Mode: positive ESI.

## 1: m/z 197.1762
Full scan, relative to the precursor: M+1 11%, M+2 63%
68.9747:11 70.0659:30[C4H8N+] 85.0764:24[C4H9N2+] 88.1126:18[C5H14N+] 123.0811:15 123.0918:26[C7H11N2+ (C3H10N2 lost)] 153.1380:14 179.1538:13 197.1776:100[C10H21N4+ precursor]
ID: Best ion formula, uncertain: C10H21N4+. Elutes at 1143 s. CE 40.

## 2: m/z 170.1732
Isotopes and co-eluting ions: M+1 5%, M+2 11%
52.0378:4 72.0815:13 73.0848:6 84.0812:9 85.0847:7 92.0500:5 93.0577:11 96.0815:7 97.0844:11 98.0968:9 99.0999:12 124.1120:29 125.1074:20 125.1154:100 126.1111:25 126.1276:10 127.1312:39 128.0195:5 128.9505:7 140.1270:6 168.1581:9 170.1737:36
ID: Composition C10H21N2+; not identified further. The selected precursor is its M+1 isotope peak. Elutes at 1149 s. CE 40.

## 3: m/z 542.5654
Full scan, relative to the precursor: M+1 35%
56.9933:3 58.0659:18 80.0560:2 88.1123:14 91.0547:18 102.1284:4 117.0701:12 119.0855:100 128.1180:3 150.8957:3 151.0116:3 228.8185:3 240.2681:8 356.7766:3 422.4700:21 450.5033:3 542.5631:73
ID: Formula candidates: C38H72N+, score 0.86. If C38H72N+: fragment formulas: 240.2681 C16H34N+, 119.0855 C9H11+, 117.0701 C9H9+, 102.1284 C6H16N+, 91.0547 C7H7+, 88.1123 C5H14N+, 58.0659 C3H8N+. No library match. Elutes at 1139 s. CE 40.

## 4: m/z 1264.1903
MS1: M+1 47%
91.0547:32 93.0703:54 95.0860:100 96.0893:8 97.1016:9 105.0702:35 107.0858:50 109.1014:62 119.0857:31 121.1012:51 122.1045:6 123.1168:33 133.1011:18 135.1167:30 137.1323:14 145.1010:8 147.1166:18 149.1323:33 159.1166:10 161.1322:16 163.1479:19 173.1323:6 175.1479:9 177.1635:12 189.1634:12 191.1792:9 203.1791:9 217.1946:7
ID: Fragments with one fitting formula: 163.1479 C12H19+, 161.1322 C12H17+, 159.1166 C12H15+, 149.1323 C11H17+, 147.1166 C11H15+, 145.1010 C11H13+, 137.1323 C10H17+, 135.1167 C10H15+, 133.1011 C10H13+, 123.1168 C9H15+, 121.1012 C9H13+, 119.0857 C9H11+, 109.1014 C8H13+, 107.0858 C8H11+, 105.0702 C8H9+, 97.1016 C7H13+, 95.0860 C7H11+, 93.0703 C7H9+, 91.0547 C7H7+. Often a marker: 91.0547 (benzyl or tropylium); isomers are possible. No formula scored well. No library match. Elutes at 1061 s. CE 40.

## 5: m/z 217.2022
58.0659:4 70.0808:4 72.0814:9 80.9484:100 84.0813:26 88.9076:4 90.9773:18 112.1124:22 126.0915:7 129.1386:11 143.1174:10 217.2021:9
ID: Fragments with one fitting formula: 129.1386 C7H17N2+, 112.1124 C7H14N+, 84.0813 C5H10N+, 72.0814 C4H10N+. Often a marker: 84.0813 (lysine or pipecolate immonium); isomers are possible. No formula scored well. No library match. The spectrum may be mixed. Elutes at 1143 s. CE 40.

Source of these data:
Source: Mus musculus
Instrument: Thermo Q Exactive Plus Orbitrap
Time: 2 weeks post-surgery
Method: positive ion mode, reversed phase C18
Material: heart
Genotype: Fgf21 floxed control (wild type)
Treatment: sham surgery (control)
Sample: surgery: Sham
Title: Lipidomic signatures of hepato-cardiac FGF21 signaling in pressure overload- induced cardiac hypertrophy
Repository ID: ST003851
